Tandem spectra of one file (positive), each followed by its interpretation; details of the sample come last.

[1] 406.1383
263.080 (100, C16H11N2O2+ (loss of C6H9NO3)), 281.091 (29, C16H13N2O3+ (loss of C6H7NO2)), 309.085 (28, C17H13N2O4+ (loss of C5H7NO)), 264.084 (17), 406.136 (7, C22H20N3O5+ (precursor)), 291.075 (7, C17H11N2O3+ (loss of C5H9NO2)), 282.092 (6), 247.085 (6, C16H11N2O+ (loss of C6H9NO4)), 206.081 (5, C11H12NO3+), 388.125 (5, C22H18N3O4+ (loss of H2O))
Call: Tentative composition C22H20N3O5+. (p = 0.63). Retention time: 298 s.
Structure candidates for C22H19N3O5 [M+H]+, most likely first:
- O=C(O)C1CCCN1C(=O)c1cc2c([nH]c3ccccc32)c(-c2ccc(CO)o2)n1 (in silico) (0.19)
- not listed (0.81)

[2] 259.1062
134.059 (100, C8H8NO+ (loss of C6H7NO2)), 203.079 (94, C11H11N2O2+ (loss of C3H4O)), 202.072 (85), 130.999 (49), 149.010 (48), 107.050 (38, C7H7O+ (loss of C7H8N2O2)), 160.074 (37, C10H10NO+ (loss of C4H5NO2)), 167.021 (27), 257.198 (25), 187.121 (17, C12H15N2+ (loss of C2O3))
Call: Tentative composition C14H15N2O3+. (p = 0.52). Retention time: 302 s.

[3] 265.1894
237.194 (100, C14H25N2O+ (loss of CO)), 265.190 (50, C15H25N2O2+ (precursor)), 220.168 (34, C14H22NO+ (loss of CH3NO)), 110.060 (20, C6H8NO+ (loss of C9H17NO)), 153.101 (18, C8H13N2O+ (loss of C7H12O)), 166.109 (18), 152.106 (17, C9H14NO+ (loss of C6H11NO)), 238.198 (15), 150.090 (12, C9H12NO+ (loss of C6H13NO)), 125.070 (12, C6H9N2O+ (loss of C9H16O))
Call: Tentative composition C15H25N2O2+. (p = 0.52). Retention time: 306 s.

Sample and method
Source given for the study: food metagenome
Acquired on: maXis
Study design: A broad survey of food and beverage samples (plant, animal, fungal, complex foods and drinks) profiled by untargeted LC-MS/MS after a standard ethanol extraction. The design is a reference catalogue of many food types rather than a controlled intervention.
This injection: extract: ethanol-water (19:1); material: Beef_shortribs_cooked_NS_as_to_fat_eaten; setting: solid material, frozen; method: C18 reverse phase UHPLC, ESI positive, Bruker maXis impact HD
Project: GFOP - Food - Beverage - Data set 1
Repository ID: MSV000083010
